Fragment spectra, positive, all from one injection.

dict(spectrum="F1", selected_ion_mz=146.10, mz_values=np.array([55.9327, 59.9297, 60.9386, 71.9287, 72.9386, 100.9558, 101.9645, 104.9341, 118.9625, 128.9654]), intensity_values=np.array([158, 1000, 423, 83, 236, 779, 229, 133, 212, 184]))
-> Likely inorganic or metal-containing ion. Retention 757 s.

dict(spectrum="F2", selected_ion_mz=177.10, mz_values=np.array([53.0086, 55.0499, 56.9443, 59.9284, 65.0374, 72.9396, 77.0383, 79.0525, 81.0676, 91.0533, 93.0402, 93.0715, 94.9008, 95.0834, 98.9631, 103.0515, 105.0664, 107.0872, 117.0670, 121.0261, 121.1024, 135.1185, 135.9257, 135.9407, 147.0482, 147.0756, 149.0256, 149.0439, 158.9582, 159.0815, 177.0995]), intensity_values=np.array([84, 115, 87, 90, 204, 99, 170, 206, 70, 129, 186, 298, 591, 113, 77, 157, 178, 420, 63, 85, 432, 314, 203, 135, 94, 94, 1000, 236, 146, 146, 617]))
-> Likely inorganic or metal-containing ion. This scan alone may not settle the call. Retention 755 s.

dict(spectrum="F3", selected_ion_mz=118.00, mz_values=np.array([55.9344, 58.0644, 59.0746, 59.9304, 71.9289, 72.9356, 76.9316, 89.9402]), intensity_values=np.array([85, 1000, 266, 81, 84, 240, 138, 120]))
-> Likely inorganic or metal-containing ion. This scan alone may not settle the call. Retention 755 s.

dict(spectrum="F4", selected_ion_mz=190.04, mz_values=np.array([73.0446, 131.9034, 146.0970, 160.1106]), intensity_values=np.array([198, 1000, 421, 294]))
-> Likely inorganic or metal-containing ion. This scan alone may not settle the call. Retention 757 s.

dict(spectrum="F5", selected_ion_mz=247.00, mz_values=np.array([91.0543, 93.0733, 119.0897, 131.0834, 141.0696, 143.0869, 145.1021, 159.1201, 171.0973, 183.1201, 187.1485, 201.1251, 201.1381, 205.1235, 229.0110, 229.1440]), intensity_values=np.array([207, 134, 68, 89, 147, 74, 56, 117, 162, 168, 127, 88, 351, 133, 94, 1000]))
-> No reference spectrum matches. Formula: undetermined. By mass alone: 91.0543 C7H7+. Retention 756 s.

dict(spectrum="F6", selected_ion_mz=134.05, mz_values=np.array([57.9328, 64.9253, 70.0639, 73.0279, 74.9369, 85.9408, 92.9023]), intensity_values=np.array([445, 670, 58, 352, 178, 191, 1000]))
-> Likely inorganic or metal-containing ion. Retention 757 s.

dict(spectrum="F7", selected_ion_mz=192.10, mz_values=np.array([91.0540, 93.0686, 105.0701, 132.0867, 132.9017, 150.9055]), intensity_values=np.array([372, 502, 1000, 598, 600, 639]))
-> Likely inorganic or metal-containing ion. This scan alone may not settle the call. Retention 757 s.

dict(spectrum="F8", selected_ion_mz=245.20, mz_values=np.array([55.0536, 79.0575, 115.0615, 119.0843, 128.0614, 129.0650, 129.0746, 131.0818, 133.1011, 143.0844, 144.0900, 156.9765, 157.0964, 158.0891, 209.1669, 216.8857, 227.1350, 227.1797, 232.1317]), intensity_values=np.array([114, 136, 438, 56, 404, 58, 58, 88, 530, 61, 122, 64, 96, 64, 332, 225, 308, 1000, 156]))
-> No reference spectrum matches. Formula: undetermined. By mass alone: 133.1011 C10H13+. Retention 756 s.

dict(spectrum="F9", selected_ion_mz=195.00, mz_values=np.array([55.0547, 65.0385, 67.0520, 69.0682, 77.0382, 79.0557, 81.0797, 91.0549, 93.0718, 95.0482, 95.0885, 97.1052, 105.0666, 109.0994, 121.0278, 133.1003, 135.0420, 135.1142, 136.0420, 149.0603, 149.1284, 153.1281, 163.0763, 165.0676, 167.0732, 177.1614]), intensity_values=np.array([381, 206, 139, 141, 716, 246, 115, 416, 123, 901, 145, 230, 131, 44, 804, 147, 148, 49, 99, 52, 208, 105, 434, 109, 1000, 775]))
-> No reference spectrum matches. Formula: undetermined. Retention 756 s.

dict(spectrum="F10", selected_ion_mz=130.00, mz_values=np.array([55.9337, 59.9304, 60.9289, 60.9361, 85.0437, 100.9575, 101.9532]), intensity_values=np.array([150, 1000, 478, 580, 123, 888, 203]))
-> Likely inorganic or metal-containing ion. Retention 756 s.

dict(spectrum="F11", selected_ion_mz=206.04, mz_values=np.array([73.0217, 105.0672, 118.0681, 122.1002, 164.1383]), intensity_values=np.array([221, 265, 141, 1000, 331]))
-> Likely inorganic or metal-containing ion. This scan alone may not settle the call. Retention 757 s.

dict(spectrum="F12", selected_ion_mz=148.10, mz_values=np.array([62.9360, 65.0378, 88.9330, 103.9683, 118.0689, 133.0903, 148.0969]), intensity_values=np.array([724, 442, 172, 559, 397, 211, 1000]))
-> Likely inorganic or metal-containing ion. This scan alone may not settle the call. Retention 757 s.

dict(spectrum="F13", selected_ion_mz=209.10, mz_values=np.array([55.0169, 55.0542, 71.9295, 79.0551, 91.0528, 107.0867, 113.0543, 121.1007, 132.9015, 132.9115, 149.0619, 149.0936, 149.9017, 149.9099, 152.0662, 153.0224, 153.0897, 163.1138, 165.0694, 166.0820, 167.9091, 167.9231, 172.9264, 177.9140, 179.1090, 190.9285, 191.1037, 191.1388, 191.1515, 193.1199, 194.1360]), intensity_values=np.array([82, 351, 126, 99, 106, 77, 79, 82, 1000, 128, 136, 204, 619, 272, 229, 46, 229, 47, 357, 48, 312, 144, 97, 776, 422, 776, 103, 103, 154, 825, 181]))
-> Likely inorganic or metal-containing ion. This scan alone may not settle the call. Retention 756 s.

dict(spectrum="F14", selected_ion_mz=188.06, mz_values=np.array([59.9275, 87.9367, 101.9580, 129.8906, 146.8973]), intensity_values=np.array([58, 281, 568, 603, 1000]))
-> Likely inorganic or metal-containing ion. This scan alone may not settle the call. Retention 757 s.

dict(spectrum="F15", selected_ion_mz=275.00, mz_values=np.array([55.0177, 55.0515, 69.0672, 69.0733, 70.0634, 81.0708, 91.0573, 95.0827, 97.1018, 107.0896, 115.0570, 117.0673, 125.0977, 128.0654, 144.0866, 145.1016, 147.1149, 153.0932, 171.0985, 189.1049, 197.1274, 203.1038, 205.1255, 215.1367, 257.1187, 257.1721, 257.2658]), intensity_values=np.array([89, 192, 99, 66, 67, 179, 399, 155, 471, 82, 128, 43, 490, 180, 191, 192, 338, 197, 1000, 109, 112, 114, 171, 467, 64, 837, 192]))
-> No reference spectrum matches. Formula: undetermined. By mass alone: 55.0177 C3H3O+. Retention 756 s.

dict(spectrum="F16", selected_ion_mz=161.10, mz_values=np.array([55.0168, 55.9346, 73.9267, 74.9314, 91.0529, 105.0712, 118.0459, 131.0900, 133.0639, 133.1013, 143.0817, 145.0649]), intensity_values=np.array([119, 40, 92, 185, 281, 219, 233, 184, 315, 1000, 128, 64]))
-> Likely inorganic or metal-containing ion. This scan alone may not settle the call. Retention 758 s.

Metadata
Source: Mus musculus
Mass spectrometer: ABI Sciex 5600 TripleTOF
Run details: treatment: none (chow diet); material: serum; genotype: Ahr knockout (Ahr-/-); chromatography: Reversed phase; ACQUITY UPLC BEH C18 (100 x 2.1mm,1.7um)
Study: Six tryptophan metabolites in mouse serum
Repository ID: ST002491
